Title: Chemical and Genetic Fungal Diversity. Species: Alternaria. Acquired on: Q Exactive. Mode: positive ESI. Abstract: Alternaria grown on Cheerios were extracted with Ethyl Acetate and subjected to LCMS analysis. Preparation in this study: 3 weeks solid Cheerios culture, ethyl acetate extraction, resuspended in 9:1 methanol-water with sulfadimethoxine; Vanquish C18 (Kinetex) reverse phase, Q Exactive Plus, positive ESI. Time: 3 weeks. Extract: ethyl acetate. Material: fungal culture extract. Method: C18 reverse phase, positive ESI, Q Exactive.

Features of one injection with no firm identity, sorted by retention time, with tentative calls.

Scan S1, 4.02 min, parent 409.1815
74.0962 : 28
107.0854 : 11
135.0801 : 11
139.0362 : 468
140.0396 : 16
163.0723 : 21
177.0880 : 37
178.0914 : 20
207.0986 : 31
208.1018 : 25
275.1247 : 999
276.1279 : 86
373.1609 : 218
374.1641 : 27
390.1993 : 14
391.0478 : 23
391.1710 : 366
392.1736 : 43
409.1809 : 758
C19H30NaO8+; most likely C19H30O8 as [M+Na]+. No structure assigned.
Peak formulas, by exact mass: 139.0362 C5H8NaO3+; 275.1247 C14H20NaO4+; 391.1710 C19H28NaO7+ (loss of H2O); 409.1809 precursor

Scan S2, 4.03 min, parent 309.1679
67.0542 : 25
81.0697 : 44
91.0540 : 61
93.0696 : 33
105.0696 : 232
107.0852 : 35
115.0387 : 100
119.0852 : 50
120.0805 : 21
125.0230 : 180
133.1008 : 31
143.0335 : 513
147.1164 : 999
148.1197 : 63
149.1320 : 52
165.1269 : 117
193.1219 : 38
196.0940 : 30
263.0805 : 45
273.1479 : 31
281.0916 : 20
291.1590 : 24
Mass differences fit C6H10O5 to 147.1164. Tentative formulas, best first: C17H25O5+ 0.82. Under C17H25O5+: main product ions: 165.1269 C11H17O+, 149.1320 C11H17+, 147.1164 C11H15+, 143.0335 C6H7O4+, 125.0230 C6H5O3+, 119.0852 C9H11+, 115.0387 C5H7O3+, 105.0696 C8H9+, 91.0540 C7H7+, 81.0697 C6H9+.

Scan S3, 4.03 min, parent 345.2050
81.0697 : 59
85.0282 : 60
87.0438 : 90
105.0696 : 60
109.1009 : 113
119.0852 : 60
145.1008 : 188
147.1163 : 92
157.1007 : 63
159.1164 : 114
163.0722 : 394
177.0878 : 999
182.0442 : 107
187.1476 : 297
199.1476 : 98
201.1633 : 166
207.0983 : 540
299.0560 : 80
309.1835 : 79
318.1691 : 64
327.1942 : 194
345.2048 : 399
The ion is C21H29O4+. Much of the strong signal is not assigned to this ion.

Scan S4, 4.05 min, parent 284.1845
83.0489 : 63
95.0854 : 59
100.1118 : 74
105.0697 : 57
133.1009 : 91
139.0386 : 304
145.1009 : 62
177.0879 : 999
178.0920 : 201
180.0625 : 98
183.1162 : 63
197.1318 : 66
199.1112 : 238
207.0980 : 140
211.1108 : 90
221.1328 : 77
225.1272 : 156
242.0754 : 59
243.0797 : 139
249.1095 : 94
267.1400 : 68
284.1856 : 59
C15H26NO4+; most likely C15H22O4 as [M+NH4]+. No structure assigned. Much of the strong signal is not assigned to this ion.

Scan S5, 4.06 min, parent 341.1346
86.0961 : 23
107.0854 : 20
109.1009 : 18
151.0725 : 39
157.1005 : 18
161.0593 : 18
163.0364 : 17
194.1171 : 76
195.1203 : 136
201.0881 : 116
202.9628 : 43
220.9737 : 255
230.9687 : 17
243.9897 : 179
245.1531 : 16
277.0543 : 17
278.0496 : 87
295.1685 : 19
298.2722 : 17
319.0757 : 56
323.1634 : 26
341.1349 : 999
The ion is C18H22NaO5+. Another ion of the same compound would help confirm this.

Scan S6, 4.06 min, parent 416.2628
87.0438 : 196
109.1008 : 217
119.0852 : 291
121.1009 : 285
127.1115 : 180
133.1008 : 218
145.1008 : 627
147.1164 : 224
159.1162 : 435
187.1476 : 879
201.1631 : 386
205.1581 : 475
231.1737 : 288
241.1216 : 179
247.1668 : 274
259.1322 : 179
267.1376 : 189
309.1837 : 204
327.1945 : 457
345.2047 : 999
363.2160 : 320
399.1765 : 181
C21H38NO7+; most likely C21H34O7 as [M+NH4]+. No structure assigned.
Peak formulas, by exact mass: 87.0438 C4H7O2+; 109.1008 C8H13+; 119.0852 C9H11+; 121.1009 C9H13+; 127.1115 C8H15O+; 133.1008 C10H13+; 145.1008 C11H13+; 147.1164 C11H15+; 159.1162 C12H15+; 187.1476 C14H19+; 201.1631 C15H21+; 205.1581 C14H21O+; 327.1945 C21H27O3+ (loss of H11NO4); 345.2047 C21H29O4+ (loss of H9NO3); 363.2160 C21H31O5+ (loss of 2 H2O + NH3)

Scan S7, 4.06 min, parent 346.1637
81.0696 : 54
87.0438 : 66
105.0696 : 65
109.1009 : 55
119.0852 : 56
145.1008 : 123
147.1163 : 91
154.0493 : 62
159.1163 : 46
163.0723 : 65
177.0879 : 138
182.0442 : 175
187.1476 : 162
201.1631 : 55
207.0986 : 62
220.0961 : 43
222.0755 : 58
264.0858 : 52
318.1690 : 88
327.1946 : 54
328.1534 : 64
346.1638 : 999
C19H24NO5+; most likely C19H23NO5 as [M+H]+. No structure assigned.
Peak formulas, by exact mass: 81.0696 C6H9+; 87.0438 C4H7O2+; 105.0696 C8H9+; 109.1009 C8H13+; 119.0852 C9H11+; 145.1008 C11H13+; 147.1163 C11H15+; 154.0493 C7H8NO3+; 159.1163 C12H15+; 182.0442 C8H8NO4+; 187.1476 C14H19+; 201.1631 C15H21+; 220.0961 C12H14NO3+; 222.0755 C11H12NO4+; 264.0858 C13H14NO5+ (loss of C6H10); 318.1690 C18H24NO4+ (loss of CO); 328.1534 C19H22NO4+ (loss of H2O); 346.1638 precursor

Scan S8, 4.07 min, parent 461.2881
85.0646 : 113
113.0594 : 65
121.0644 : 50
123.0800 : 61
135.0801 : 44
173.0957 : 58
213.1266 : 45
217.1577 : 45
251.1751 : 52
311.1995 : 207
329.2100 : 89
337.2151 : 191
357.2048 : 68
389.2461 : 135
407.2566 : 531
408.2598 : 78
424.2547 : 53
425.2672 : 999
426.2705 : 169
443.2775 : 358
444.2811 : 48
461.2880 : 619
C27H41O6+; most likely C27H40O6 as [M+H]+. No structure assigned.
Peak formulas, by exact mass: 85.0646 C5H9O+; 113.0594 C6H9O2+; 121.0644 C8H9O+; 123.0800 C8H11O+; 135.0801 C9H11O+; 173.0957 C12H13O+; 213.1266 C15H17O+; 217.1577 C15H21O+; 311.1995 C21H27O2+; 329.2100 C21H29O3+; 357.2048 C22H29O4+; 389.2461 C27H33O2+ (loss of H8O4); 407.2566 C27H35O3+ (loss of 3 H2O); 425.2672 C27H37O4+ (loss of 2 H2O); 443.2775 C27H39O5+ (loss of H2O); 461.2880 precursor

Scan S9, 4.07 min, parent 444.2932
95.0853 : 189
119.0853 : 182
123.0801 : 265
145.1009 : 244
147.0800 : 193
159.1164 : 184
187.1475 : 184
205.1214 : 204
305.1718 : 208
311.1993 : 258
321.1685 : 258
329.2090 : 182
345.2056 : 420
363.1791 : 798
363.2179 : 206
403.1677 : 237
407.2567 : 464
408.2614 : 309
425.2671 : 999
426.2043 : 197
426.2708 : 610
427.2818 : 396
Low-mass fragments fit 159.1164 C12H15+, 145.1009 C11H13+, 123.0801 C8H11O+, 119.0853 C9H11+, 95.0853 C7H11+.

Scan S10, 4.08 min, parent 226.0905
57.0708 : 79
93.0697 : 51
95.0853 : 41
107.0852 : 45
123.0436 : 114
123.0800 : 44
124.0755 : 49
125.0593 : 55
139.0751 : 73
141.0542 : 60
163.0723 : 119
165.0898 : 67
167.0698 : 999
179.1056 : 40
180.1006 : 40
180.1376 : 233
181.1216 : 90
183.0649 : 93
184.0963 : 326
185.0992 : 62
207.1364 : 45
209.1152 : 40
Low-mass fragments fit 125.0593 C7H9O2+, 123.0436 C7H7O2+, 93.0697 C7H9+.

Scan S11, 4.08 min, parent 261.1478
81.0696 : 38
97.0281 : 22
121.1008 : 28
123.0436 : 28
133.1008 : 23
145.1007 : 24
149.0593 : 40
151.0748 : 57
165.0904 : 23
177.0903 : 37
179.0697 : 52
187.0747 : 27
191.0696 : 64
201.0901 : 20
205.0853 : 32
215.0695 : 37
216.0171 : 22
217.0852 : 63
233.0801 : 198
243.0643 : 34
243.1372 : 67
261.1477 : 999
The ion is C16H21O3+.
Structure candidates for C16H20O3 [M+H]+, most likely first: CC1(C)CCCC2(C)C(c3ccoc3)C(=O)C3OC312 (0.26); CC1=C2C3=C(C)C(=O)OC3(C)CCC(C)C2CC1=O (0.06); other (0.68)
Peak formulas, by exact mass: 81.0696 C6H9+; 97.0281 C5H5O2+; 121.1008 C9H13+; 123.0436 C7H7O2+; 133.1008 C10H13+; 145.1007 C11H13+; 149.0593 C9H9O2+; 151.0748 C9H11O2+; 165.0904 C10H13O2+ (loss of C6H8O); 177.0903 C11H13O2+ (loss of C5H8O); 179.0697 C10H11O3+ (loss of C6H10); 187.0747 C12H11O2+ (loss of C4H10O); 191.0696 C11H11O3+ (loss of C5H10); 201.0901 C13H13O2+ (loss of C3H8O); 205.0853 C12H13O3+ (loss of C4H8); 217.0852 C13H13O3+ (loss of C3H8); 243.1372 C16H19O2+ (loss of H2O); 261.1477 precursor

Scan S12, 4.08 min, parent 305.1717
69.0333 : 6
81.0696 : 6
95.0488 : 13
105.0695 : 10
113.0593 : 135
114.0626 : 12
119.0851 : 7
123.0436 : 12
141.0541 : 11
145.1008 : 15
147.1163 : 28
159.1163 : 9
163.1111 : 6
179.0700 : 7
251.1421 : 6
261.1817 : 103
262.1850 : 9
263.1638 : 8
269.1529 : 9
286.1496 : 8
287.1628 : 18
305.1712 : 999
Tentative composition C16H26NaO4+.
Peak formulas, by exact mass: 69.0333 C4H5O+; 81.0696 C6H9+; 95.0488 C6H7O+; 105.0695 C8H9+; 113.0593 C6H9O2+; 119.0851 C9H11+; 123.0436 C7H7O2+; 141.0541 C7H9O3+; 145.1008 C11H13+; 147.1163 C11H15+; 159.1163 C12H15+; 163.1111 C11H15O+; 179.0700 C10H11O3+; 261.1817 C15H26NaO2+ (loss of CO2); 263.1638 C16H23O3+ (loss of H3NaO); 305.1712 precursor

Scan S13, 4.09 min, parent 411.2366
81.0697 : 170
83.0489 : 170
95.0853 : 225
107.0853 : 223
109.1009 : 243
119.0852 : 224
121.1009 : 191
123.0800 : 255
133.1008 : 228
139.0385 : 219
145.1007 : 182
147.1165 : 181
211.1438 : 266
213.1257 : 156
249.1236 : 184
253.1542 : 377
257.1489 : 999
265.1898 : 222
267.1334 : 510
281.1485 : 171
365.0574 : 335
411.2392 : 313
Low-mass fragments fit 147.1165 C11H15+, 145.1007 C11H13+, 139.0385 C7H7O3+, 133.1008 C10H13+, 123.0800 C8H11O+, 121.1009 C9H13+, 119.0852 C9H11+, 109.1009 C8H13+, 107.0853 C8H11+, 95.0853 C7H11+, 83.0489 C5H7O+, 81.0697 C6H9+.

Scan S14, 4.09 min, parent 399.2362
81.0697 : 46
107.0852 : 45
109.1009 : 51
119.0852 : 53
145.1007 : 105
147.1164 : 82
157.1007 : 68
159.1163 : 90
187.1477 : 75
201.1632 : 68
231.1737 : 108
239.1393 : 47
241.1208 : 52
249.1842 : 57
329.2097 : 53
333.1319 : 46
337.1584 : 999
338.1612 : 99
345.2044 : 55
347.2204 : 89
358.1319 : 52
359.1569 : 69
Tentative composition C21H35O7+. A better scan would help confirm this. Much of the strong signal is not assigned to this ion.

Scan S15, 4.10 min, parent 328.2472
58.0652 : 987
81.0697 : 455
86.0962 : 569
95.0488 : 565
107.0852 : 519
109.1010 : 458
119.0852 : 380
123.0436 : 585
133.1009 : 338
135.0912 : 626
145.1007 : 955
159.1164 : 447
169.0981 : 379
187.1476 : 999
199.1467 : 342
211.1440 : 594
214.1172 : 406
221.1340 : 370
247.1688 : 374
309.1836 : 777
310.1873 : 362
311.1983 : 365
Tentative composition C18H34NO4+.
Peak formulas, by exact mass: 81.0697 C6H9+; 95.0488 C6H7O+; 107.0852 C8H11+; 109.1010 C8H13+; 119.0852 C9H11+; 123.0436 C7H7O2+; 133.1009 C10H13+; 145.1007 C11H13+; 159.1164 C12H15+; 199.1467 C15H19+; 247.1688 C16H23O2+ (loss of C2H11NO2)

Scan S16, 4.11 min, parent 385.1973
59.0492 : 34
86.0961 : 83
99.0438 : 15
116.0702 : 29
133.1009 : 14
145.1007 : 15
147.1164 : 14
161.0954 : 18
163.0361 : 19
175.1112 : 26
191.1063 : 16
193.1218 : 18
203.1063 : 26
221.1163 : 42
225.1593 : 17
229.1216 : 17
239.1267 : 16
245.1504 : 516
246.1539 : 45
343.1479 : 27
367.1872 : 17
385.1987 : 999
Low-mass fragments fit 116.0702 C5H10NO2+, 86.0961 C5H12N+, 59.0492 C3H7O+. Possible markers: 86.0961 (leucine or isoleucine immonium).

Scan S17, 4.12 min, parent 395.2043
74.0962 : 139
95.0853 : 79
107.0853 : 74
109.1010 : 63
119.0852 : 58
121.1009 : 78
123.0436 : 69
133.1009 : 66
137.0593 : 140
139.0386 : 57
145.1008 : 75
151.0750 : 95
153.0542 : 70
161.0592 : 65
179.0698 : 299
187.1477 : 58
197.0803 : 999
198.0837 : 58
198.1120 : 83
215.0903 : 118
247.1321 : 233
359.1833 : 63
C21H31O7+; most likely C21H30O7 as [M+H]+. No structure assigned. A better scan would help confirm this.
Structure candidates for C21H30O7 [M+H]+, most likely first: Emerone C, Cc1oc(=O)c2c(c1C)OC1(C)C(C2)C(C)C(C)(O)OC1C(O)C(=O)C(C)C (0.28); other (0.72)
Peak formulas, by exact mass: 95.0853 C7H11+; 107.0853 C8H11+; 109.1010 C8H13+; 119.0852 C9H11+; 121.1009 C9H13+; 123.0436 C7H7O2+; 133.1009 C10H13+; 137.0593 C8H9O2+; 139.0386 C7H7O3+; 145.1008 C11H13+; 151.0750 C9H11O2+; 153.0542 C8H9O3+; 161.0592 C10H9O2+; 179.0698 C10H11O3+; 187.1477 C14H19+; 197.0803 C10H13O4+; 215.0903 C10H15O5+; 247.1321 C15H19O3+; 359.1833 C21H27O5+ (loss of 2 H2O)

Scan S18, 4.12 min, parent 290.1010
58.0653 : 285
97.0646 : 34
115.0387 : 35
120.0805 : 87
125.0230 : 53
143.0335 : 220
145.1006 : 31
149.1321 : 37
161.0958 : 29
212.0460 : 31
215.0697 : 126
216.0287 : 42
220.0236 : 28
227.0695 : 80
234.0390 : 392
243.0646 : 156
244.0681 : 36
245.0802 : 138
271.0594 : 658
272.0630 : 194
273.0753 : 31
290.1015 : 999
The ion is C15H16NO5+. A better scan would help confirm this.
Peak formulas, by exact mass: 58.0653 C3H8N+; 97.0646 C6H9O+; 115.0387 C5H7O3+; 120.0805 C8H10N+; 125.0230 C6H5O3+; 143.0335 C6H7O4+; 145.1006 C11H13+; 161.0958 C11H13O+; 215.0697 C13H11O3+ (loss of C2H5NO2); 216.0287 C11H6NO4+ (loss of C4H10O); 220.0236 C10H6NO5+ (loss of C5H10); 227.0695 C14H11O3+ (loss of CH5NO2); 234.0390 C11H8NO5+ (loss of C4H8); 243.0646 C14H11O4+ (loss of CH5NO); 245.0802 C14H13O4+ (loss of CH3NO); 273.0753 C15H13O5+ (loss of NH3); 290.1015 precursor

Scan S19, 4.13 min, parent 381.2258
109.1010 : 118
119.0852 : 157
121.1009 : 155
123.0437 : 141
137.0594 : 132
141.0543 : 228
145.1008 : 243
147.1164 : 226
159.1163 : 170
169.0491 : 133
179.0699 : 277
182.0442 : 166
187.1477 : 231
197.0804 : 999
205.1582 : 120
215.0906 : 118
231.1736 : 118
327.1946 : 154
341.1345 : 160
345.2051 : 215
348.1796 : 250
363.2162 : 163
C21H33O6+; most likely C21H32O6 as [M+H]+. No structure assigned.
Peak formulas, by exact mass: 109.1010 C8H13+; 119.0852 C9H11+; 121.1009 C9H13+; 123.0437 C7H7O2+; 137.0594 C8H9O2+; 141.0543 C7H9O3+; 145.1008 C11H13+; 147.1164 C11H15+; 159.1163 C12H15+; 169.0491 C8H9O4+; 179.0699 C10H11O3+; 187.1477 C14H19+; 197.0804 C10H13O4+; 205.1582 C14H21O+; 215.0906 C10H15O5+; 231.1736 C16H23O+; 327.1946 C21H27O3+ (loss of 3 H2O); 345.2051 C21H29O4+ (loss of 2 H2O); 363.2162 C21H31O5+ (loss of H2O)

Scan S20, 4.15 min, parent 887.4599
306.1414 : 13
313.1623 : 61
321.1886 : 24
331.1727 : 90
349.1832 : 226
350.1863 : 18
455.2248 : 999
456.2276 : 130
[2M+Na]+ of C22H32N4O5; a weak lead is CC(C)CC1NC(=O)C(C)N(C)C(=O)CNC(=O)C(C(O)c2ccccc2)N(C)C1=O or something close to it. Another ion of the same compound would help confirm this.

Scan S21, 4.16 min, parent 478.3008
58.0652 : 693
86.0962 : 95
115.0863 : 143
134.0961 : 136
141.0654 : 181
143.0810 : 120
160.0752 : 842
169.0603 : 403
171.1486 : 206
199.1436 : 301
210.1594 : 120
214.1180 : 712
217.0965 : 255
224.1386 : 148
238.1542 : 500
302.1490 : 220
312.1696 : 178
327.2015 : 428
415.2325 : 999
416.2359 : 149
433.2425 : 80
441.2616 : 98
Low-mass fragments fit 171.1486 C9H19N2O+, 169.0603 C7H9N2O3+, 143.0810 C6H11N2O2+, 141.0654 C6H9N2O2+, 134.0961 C9H12N+, 115.0863 C5H11N2O+, 86.0962 C5H12N+, 58.0652 C3H8N+. Tentative formulas, best first: C24H40N5O5+ 0.21.

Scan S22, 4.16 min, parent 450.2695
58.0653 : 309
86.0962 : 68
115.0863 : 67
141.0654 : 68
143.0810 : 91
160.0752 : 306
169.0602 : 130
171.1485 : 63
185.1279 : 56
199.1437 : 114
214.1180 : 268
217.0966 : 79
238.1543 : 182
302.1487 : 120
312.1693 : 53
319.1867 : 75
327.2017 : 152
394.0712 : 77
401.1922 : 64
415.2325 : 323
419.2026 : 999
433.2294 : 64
Tentative composition C22H36N5O5+. Class: Carboxylic acids and derivatives.
Peak formulas, by exact mass: 58.0653 C3H8N+; 86.0962 C5H12N+; 115.0863 C5H11N2O+; 141.0654 C6H9N2O2+; 143.0810 C6H11N2O2+; 160.0752 C10H10NO+; 169.0602 C7H9N2O3+; 171.1485 C9H19N2O+; 185.1279 C9H17N2O2+; 199.1437 C10H19N2O2+; 214.1180 C9H16N3O3+; 217.0966 C12H13N2O2+; 238.1543 C12H20N3O2+; 302.1487 C16H20N3O3+; 327.2017 C15H27N4O4+; 415.2325 C22H31N4O4+ (loss of H2O + NH3)
